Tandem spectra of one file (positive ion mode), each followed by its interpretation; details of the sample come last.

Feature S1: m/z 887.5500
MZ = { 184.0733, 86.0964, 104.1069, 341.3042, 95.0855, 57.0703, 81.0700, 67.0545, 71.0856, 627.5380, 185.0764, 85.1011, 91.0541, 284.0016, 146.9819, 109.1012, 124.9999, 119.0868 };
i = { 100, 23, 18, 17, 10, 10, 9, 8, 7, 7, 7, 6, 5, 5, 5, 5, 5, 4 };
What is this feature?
By mass alone: 104.1069 C5H14NO+, 95.0855 C7H11+, 91.0541 C7H7+, 86.0964 C5H12N+, 85.1011 C6H13+, 81.0700 C6H9+, 71.0856 C5H11+, 67.0545 C5H7+, 57.0703 C4H9+. Observed at 323 s.

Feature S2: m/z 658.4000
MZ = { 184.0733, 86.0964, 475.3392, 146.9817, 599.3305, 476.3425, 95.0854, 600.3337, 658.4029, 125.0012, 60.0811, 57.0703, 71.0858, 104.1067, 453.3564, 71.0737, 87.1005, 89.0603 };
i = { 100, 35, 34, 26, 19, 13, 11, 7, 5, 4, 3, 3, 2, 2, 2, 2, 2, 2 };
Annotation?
By mass alone: 95.0854 C7H11+, 86.0964 C5H12N+. Observed at 324 s.

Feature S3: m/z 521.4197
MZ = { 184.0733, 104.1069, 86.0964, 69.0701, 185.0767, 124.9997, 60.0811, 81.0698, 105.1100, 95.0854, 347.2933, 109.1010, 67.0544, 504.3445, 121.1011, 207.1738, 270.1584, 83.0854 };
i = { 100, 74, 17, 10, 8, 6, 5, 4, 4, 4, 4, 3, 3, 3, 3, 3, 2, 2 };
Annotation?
By mass alone: 104.1069 C5H14NO+, 86.0964 C5H12N+, 69.0701 C5H9+, 60.0811 C3H10N+. Observed at 327 s.

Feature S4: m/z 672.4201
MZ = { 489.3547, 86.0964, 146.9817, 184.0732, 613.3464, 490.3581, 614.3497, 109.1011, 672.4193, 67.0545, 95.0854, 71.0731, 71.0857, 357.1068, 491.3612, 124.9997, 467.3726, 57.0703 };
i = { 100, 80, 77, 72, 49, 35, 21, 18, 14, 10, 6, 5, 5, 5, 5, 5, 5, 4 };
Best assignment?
Tentatively the lipid PC 25:1;O (C33H64NO9P, [M+Na]+). (p = 0.50). Observed at 327 s.
Peaks:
57.0703: C4H9+
67.0545: C5H7+
71.0857: C5H11+
86.0964: C5H12N+
95.0854: C7H11+
109.1011: C8H13+
146.9817: C2H5NaO4P+
357.1068: C14H23NaO7P+
613.3464: C30H55NaO9P+ (loss of C3H9N)
672.4193: C33H64NNaO9P+ (precursor)

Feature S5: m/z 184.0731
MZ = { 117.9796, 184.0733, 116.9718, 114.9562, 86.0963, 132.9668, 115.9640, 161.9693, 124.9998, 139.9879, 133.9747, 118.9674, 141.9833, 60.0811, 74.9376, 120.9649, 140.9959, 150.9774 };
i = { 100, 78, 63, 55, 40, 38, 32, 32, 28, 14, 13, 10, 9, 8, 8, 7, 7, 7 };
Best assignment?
Best ion formula, uncertain: C5H15NO4P+. Much of the strong signal is not assigned to this ion. Observed at 327 s.

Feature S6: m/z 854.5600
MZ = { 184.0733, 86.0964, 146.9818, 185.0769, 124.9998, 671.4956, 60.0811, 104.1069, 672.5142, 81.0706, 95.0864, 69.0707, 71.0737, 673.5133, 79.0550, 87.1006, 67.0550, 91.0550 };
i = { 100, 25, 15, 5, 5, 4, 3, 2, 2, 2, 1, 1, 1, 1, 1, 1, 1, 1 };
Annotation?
Best ion formula, uncertain: C48H82NNaO8P+. Another ion of the same compound would help confirm this. (p = 0.57). Observed at 328 s.
Peaks:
86.0964: C5H12N+
146.9818: C2H5NaO4P+

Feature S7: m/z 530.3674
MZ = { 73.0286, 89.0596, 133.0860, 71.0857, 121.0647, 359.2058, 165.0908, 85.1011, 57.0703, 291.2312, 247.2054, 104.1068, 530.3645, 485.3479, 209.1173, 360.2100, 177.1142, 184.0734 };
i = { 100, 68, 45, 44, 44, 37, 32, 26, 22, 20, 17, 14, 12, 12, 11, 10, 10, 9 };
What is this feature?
[M+NH4]+ of C28H48O8; a weak lead is CCCCCCCCc1ccc(OCCOCCOCCOCCOCCOCCOCC=O)cc1 or something close to it. (p = 0.51). Observed at 330 s.
Peaks:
57.0703: C4H9+
71.0857: C5H11+
73.0286: C3H5O2+
85.1011: C6H13+
121.0647: C8H9O+
165.0908: C10H13O2+
209.1173: C12H17O3+
247.2054: C17H27O+
291.2312: C19H31O2+
359.2058: C18H31O7+
485.3479: C27H49O7+ (loss of CH3NO)
530.3645: C28H52NO8+ (precursor)

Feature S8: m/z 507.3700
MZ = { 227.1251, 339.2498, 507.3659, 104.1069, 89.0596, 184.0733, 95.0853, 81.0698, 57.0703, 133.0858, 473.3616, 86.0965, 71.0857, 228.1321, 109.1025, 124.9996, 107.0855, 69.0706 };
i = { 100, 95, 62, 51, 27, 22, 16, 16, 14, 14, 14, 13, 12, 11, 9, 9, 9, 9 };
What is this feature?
By mass alone: 107.0855 C8H11+, 104.1069 C5H14NO+, 95.0853 C7H11+, 89.0596 C4H9O2+, 86.0965 C5H12N+, 81.0698 C6H9+, 71.0857 C5H11+, 69.0706 C5H9+, 57.0703 C4H9+. Observed at 330 s.

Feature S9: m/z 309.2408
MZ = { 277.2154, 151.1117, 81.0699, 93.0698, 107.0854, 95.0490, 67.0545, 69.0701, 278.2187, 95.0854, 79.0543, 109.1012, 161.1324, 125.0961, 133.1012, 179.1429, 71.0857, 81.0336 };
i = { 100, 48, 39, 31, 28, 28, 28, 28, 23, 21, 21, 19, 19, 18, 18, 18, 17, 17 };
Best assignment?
Probably FA 18:3;O methyl ester, C19H32O3, as [M+H]+. (p = 0.75). Observed at 331 s.
Peaks:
67.0545: C5H7+
69.0701: C5H9+
71.0857: C5H11+
79.0543: C6H7+
81.0336: C5H5O+
81.0699: C6H9+
93.0698: C7H9+
95.0490: C6H7O+
95.0854: C7H11+
107.0854: C8H11+
109.1012: C8H13+
125.0961: C8H13O+
133.1012: C10H13+
151.1117: C10H15O+
161.1324: C12H17+
179.1429: C12H19O+
277.2154: C18H29O2+ (loss of CH4O)

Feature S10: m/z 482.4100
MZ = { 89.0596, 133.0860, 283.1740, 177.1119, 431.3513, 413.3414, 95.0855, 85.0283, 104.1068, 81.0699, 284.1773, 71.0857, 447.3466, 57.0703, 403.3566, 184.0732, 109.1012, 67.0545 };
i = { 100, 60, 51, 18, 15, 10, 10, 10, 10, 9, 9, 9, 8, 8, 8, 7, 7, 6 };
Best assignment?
By mass alone: 109.1012 C8H13+, 104.1068 C5H14NO+, 95.0855 C7H11+, 89.0596 C4H9O2+, 85.0283 C4H5O2+, 81.0699 C6H9+, 71.0857 C5H11+, 67.0545 C5H7+, 57.0703 C4H9+. Observed at 331 s.

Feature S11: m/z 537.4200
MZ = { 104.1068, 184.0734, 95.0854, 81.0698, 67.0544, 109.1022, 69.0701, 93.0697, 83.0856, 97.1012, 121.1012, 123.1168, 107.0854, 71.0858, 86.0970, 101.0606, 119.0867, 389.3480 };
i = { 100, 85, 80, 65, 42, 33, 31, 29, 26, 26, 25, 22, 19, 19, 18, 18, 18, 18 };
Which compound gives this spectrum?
By mass alone: 123.1168 C9H15+, 121.1012 C9H13+, 109.1022 C8H13+, 107.0854 C8H11+, 104.1068 C5H14NO+, 101.0606 C5H9O2+, 97.1012 C7H13+, 95.0854 C7H11+, 93.0697 C7H9+, 86.0970 C5H12N+, 83.0856 C6H11+, 81.0698 C6H9+, 71.0858 C5H11+, 69.0701 C5H9+, 67.0544 C5H7+. Observed at 332 s.

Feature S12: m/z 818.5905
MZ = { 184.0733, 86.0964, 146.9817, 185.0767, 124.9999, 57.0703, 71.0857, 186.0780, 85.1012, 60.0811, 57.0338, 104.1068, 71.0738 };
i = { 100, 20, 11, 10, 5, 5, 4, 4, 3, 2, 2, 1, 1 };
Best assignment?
Tentatively the lipid PC 36:2;O2 (C44H84NO10P, [M+H]+). (p = 0.62). Observed at 333 s.
Peaks:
57.0703: C4H9+
71.0857: C5H11+
86.0964: C5H12N+
124.9999: C2H6O4P+
184.0733: C5H15NO4P+

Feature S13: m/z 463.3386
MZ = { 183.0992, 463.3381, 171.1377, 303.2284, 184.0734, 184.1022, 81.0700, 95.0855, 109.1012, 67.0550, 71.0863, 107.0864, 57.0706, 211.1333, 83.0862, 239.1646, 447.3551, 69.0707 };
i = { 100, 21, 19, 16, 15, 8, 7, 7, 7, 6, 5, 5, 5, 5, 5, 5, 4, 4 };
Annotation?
Best ion formula, uncertain: C28H47O5+. This scan alone may not settle the call. Much of the strong signal is not assigned to this ion. Observed at 336 s.

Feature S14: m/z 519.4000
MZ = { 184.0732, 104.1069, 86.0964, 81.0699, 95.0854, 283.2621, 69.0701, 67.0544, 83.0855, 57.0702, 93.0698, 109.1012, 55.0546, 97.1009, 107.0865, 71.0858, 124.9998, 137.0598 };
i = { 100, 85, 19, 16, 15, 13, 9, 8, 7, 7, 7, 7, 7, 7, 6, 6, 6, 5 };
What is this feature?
By mass alone: 109.1012 C8H13+, 107.0865 C8H11+, 104.1069 C5H14NO+, 97.1009 C7H13+, 95.0854 C7H11+, 93.0698 C7H9+, 86.0964 C5H12N+, 83.0855 C6H11+, 81.0699 C6H9+, 71.0858 C5H11+, 69.0701 C5H9+, 67.0544 C5H7+, 57.0702 C4H9+, 55.0546 C4H7+. Observed at 336 s.

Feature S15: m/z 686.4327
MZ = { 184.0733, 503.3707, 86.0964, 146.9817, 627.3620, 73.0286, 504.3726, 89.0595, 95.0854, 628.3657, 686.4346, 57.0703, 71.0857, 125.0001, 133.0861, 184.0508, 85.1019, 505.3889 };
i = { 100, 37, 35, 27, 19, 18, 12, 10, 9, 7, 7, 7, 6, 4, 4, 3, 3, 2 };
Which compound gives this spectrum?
Best ion formula, uncertain: C34H66NNaO9P+. This scan alone may not settle the call. (p = 0.87). Observed at 336 s.
Peaks:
57.0703: C4H9+
71.0857: C5H11+
73.0286: C3H5O2+
86.0964: C5H12N+
95.0854: C7H11+
146.9817: C2H5NaO4P+
627.3620: C31H57NaO9P+ (loss of C3H9N)
686.4346: C34H66NNaO9P+ (precursor)

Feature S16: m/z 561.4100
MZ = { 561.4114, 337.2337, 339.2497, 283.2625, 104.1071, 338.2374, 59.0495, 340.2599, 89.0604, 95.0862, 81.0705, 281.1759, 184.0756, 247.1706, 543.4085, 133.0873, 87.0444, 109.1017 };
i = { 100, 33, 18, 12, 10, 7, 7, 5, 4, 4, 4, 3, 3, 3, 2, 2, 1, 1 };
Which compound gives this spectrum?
Best ion formula, uncertain: C32H58NaO6+. This scan alone may not settle the call. (p = 0.65). Observed at 337 s.
Peaks:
59.0495: C3H7O+
81.0705: C6H9+
87.0444: C4H7O2+
95.0862: C7H11+
109.1017: C8H13+
247.1706: C16H23O2+
281.1759: C16H25O4+
283.2625: C18H35O2+
337.2337: C18H34NaO4+
339.2497: C18H36NaO4+
561.4114: C32H58NaO6+ (precursor)

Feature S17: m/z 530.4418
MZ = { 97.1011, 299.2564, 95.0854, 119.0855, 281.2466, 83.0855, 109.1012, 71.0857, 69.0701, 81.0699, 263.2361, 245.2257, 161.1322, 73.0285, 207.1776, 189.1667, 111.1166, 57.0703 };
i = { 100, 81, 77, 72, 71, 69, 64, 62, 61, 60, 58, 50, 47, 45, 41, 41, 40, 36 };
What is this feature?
Formula candidates: C30H60NO6+ 0.72. Under C30H60NO6+: fragment formulas: 299.2564 C18H35O3+, 281.2466 C18H33O2+, 263.2361 C18H31O+, 245.2257 C18H29+, 161.1322 C12H17+, 119.0855 C9H11+, 111.1166 C8H15+, 109.1012 C8H13+, 97.1011 C7H13+, 95.0854 C7H11+, 83.0855 C6H11+, 81.0699 C6H9+, 73.0285 C3H5O2+, 71.0857 C5H11+, 69.0701 C5H9+, 57.0703 C4H9+. Observed at 337 s.

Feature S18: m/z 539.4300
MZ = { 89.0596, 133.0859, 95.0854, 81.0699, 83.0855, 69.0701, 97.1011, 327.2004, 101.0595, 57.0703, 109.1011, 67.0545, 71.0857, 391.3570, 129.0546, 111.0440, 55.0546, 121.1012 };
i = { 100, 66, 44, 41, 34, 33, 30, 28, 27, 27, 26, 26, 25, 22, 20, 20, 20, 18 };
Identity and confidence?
By mass alone: 121.1012 C9H13+, 109.1011 C8H13+, 97.1011 C7H13+, 95.0854 C7H11+, 89.0596 C4H9O2+, 83.0855 C6H11+, 81.0699 C6H9+, 71.0857 C5H11+, 69.0701 C5H9+, 67.0545 C5H7+, 57.0703 C4H9+, 55.0546 C4H7+. Observed at 337 s.

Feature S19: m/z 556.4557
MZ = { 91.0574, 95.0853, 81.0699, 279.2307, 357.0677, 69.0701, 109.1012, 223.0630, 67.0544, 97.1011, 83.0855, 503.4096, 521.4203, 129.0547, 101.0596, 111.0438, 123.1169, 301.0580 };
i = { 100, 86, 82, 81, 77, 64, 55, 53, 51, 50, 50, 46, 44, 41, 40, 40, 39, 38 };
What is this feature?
Best ion formula, uncertain: C32H62NO6+. This scan alone may not settle the call. (p = 0.73). Observed at 338 s.
Peaks:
67.0544: C5H7+
69.0701: C5H9+
81.0699: C6H9+
83.0855: C6H11+
95.0853: C7H11+
97.1011: C7H13+
101.0596: C5H9O2+
109.1012: C8H13+
111.0438: C6H7O2+
123.1169: C9H15+
129.0547: C6H9O3+
279.2307: C18H31O2+
503.4096: C32H55O4+ (loss of 2 H2O + NH3)
521.4203: C32H57O5+ (loss of H2O + NH3)

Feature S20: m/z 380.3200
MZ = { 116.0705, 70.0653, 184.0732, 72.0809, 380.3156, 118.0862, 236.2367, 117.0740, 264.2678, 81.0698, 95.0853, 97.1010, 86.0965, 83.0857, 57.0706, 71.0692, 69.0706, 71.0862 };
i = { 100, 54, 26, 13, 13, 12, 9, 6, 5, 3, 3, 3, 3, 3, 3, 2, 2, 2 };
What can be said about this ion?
By mass alone: 118.0862 C5H12NO2+, 116.0705 C5H10NO2+, 72.0809 C4H10N+, 70.0653 C4H8N+. Observed at 338 s.

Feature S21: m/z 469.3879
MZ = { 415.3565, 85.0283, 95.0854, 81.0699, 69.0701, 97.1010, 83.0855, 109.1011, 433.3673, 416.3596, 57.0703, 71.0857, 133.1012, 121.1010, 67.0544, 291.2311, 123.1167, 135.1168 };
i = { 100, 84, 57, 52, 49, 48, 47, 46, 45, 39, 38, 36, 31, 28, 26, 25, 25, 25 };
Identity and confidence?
Mass differences fit 2 H2O to 433.3673, 3 H2O to 415.3565. Formula candidates: C28H53O5+ 0.63. If right, neutral C28H52O5, [M+H]+. Under C28H53O5+: peaks explained: 433.3673 C28H49O3+, 415.3565 C28H47O2+, 135.1168 C10H15+, 133.1012 C10H13+, 123.1167 C9H15+, 121.1010 C9H13+, 109.1011 C8H13+, 97.1010 C7H13+, 95.0854 C7H11+, 85.0283 C4H5O2+, 83.0855 C6H11+, 81.0699 C6H9+, 71.0857 C5H11+, 69.0701 C5H9+, 67.0544 C5H7+, 57.0703 C4H9+. Observed at 339 s.

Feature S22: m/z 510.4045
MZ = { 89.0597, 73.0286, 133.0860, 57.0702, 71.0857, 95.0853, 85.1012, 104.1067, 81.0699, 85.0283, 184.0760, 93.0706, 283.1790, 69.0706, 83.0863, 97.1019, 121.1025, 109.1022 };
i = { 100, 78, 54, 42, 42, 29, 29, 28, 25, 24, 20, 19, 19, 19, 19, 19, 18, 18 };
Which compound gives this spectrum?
By mass alone: 109.1022 C8H13+, 104.1067 C5H14NO+, 97.1019 C7H13+, 95.0853 C7H11+, 93.0706 C7H9+, 89.0597 C4H9O2+, 85.1012 C6H13+, 85.0283 C4H5O2+, 83.0863 C6H11+, 81.0699 C6H9+, 73.0286 C3H5O2+, 71.0857 C5H11+, 69.0706 C5H9+, 57.0702 C4H9+. Observed at 339 s.

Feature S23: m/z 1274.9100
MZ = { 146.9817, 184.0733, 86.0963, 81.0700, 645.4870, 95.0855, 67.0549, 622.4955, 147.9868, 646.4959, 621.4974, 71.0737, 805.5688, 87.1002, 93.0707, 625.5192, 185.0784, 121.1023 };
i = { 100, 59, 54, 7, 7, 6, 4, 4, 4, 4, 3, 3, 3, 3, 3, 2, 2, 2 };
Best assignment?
By mass alone: 95.0855 C7H11+, 86.0963 C5H12N+, 81.0700 C6H9+. Observed at 339 s.

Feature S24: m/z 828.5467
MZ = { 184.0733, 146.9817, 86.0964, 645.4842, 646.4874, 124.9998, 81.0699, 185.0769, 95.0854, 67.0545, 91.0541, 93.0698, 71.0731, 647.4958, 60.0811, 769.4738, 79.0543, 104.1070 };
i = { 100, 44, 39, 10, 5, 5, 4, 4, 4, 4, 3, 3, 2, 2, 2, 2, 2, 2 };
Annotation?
Best ion formula, uncertain: C46H80NNaO8P+. Class: Glycerophospholipids. (p = 0.85). Observed at 339 s.
Peaks:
81.0699: C6H9+
86.0964: C5H12N+
146.9817: C2H5NaO4P+

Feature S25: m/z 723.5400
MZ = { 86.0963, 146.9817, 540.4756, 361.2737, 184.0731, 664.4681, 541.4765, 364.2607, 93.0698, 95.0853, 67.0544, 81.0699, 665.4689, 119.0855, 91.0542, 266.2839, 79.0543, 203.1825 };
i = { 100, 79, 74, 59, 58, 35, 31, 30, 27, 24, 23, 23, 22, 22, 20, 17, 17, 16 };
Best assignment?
Probably SM 34:2;O2, C39H77N2O6P, as [M+Na]+. (p = 0.86). Observed at 340 s.
Peaks:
67.0544: C5H7+
79.0543: C6H7+
81.0699: C6H9+
86.0963: C5H12N+
91.0542: C7H7+
93.0698: C7H9+
95.0853: C7H11+
119.0855: C9H11+
146.9817: C2H5NaO4P+
266.2839: C18H36N+
664.4681: C36H68NNaO6P+ (loss of C3H9N)

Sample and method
Source: Homo sapiens
Mass spectrometer: Q Exactive
Preparation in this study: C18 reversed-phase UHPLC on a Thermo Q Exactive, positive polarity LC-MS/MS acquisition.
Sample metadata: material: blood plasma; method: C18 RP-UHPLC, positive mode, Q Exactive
Title: ONR HumanStudy
MassIVE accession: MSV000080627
